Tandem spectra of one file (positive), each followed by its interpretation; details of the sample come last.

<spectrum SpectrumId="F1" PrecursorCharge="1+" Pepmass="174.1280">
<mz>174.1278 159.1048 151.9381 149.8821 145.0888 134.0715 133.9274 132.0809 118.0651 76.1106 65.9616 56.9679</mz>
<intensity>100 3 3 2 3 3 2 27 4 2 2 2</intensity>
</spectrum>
Tentatively 2,2,4-Trimethyl-1,2-dihydroquinoline, CC1=CC(C)(C)Nc2ccccc21 (C12H15N, [M+H]+). Eluted at 561 s.
Structure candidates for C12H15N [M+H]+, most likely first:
- 2,2,4-Trimethyl-1,2-dihydroquinoline, CC1=CC(C)(C)Nc2ccccc21 61%
- 9-methyl-1-azatricyclo[6.3.1.04,12]dodeca-4(12),5,7-triene, CC1CCN2CCc3cccc1c32 3%
- other 36%
Peak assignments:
- 174.1278: precursor
- 159.1048: C11H13N+•
- 145.0888: C10H11N+•
- 132.0809: C9H10N+ (C3H6 lost)
- 118.0651: C8H8N+ (C4H8 lost)

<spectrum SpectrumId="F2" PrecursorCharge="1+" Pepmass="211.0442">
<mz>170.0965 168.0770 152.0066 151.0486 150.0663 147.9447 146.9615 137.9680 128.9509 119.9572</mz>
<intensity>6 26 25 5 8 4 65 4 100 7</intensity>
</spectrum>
Likely inorganic or metal-containing ion. Eluted at 563 s.

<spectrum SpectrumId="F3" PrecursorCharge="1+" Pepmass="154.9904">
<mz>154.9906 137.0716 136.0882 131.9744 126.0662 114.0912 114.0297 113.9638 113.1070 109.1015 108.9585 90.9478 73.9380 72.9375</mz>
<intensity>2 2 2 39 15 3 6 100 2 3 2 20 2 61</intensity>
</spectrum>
Likely inorganic or metal-containing ion. Eluted at 564 s.

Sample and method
Mass spectrometer: Q Exactive
Material: Sigma chemical standard mixture
Method: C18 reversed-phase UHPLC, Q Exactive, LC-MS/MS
Run type: standard
Title: ONR - Primary - Standards
MassIVE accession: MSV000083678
